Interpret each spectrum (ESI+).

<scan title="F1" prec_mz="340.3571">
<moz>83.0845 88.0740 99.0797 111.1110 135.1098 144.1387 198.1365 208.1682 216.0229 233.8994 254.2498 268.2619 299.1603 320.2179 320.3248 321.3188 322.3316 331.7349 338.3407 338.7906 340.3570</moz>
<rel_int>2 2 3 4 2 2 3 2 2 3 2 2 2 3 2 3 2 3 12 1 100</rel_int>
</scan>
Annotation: Tentative composition C22H46NO+. It comes off at 702 s.

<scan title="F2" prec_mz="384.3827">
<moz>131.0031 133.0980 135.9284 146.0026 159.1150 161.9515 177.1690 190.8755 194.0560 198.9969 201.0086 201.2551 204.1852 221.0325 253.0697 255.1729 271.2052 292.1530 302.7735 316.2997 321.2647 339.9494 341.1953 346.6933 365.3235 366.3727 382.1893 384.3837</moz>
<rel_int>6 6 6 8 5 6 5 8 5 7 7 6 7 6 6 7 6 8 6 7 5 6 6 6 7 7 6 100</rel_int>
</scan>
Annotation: Tentative composition C24H50NO2+. It comes off at 702 s.

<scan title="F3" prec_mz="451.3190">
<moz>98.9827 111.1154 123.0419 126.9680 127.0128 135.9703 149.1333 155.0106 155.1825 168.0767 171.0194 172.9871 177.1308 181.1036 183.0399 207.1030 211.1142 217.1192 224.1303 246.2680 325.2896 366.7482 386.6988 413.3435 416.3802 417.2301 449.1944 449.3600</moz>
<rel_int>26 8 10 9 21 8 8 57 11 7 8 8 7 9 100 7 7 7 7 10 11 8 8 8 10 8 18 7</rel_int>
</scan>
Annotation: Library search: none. No confident formula. It comes off at 702 s.

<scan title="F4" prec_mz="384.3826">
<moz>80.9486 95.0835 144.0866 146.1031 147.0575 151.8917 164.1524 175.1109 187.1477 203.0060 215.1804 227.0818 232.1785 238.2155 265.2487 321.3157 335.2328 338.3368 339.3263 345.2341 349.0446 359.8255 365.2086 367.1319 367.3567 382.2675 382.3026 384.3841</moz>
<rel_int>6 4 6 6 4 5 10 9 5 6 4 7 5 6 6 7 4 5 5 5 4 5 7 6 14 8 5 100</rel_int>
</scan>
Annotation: Composition C24H50NO2+; not identified further. It comes off at 703 s.

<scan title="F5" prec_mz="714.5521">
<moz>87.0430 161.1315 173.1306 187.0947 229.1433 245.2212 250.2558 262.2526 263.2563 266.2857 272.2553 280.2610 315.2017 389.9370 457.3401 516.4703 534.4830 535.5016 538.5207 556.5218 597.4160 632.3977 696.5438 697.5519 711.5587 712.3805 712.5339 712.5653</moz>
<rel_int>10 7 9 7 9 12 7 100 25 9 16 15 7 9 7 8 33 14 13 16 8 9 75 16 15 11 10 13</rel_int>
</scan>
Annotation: Likely the lipid HexCer 34:2;O3 (C40H75NO9, [M+H]+). It comes off at 703 s.

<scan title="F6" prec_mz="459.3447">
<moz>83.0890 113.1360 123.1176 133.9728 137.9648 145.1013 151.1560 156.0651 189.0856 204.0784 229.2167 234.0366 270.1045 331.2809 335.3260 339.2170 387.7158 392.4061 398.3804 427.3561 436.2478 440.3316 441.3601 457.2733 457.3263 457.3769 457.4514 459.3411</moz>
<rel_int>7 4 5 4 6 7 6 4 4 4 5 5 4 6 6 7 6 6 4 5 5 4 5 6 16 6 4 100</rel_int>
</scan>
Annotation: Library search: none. No confident formula. Small ions: 156.0651 C7H10NO3+, 145.1013 C11H13+. It comes off at 705 s.

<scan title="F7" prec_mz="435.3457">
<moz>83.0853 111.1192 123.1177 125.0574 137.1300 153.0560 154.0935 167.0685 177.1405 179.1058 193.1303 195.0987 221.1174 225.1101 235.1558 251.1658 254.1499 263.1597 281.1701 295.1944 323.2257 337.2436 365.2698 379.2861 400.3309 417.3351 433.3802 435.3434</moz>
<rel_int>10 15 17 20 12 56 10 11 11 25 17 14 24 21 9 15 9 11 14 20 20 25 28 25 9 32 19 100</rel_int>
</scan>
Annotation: Tentative composition C27H47O4+. It comes off at 706 s.

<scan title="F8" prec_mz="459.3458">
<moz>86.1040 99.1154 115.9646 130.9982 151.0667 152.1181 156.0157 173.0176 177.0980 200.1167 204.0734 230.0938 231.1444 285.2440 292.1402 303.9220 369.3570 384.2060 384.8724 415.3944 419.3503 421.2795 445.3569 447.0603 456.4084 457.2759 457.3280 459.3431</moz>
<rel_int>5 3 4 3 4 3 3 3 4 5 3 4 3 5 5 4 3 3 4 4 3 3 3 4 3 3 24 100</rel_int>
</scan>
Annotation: Tentative composition C29H47O4+. It comes off at 707 s.

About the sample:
Sample origin: Mus musculus
MS platform: Bruker impact HD (Q-TOF)
Preparation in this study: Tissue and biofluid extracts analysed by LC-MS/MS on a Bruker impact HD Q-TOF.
Time: embryonic day 17.5
Material: feces
Treatment: saline (vehicle control)
Data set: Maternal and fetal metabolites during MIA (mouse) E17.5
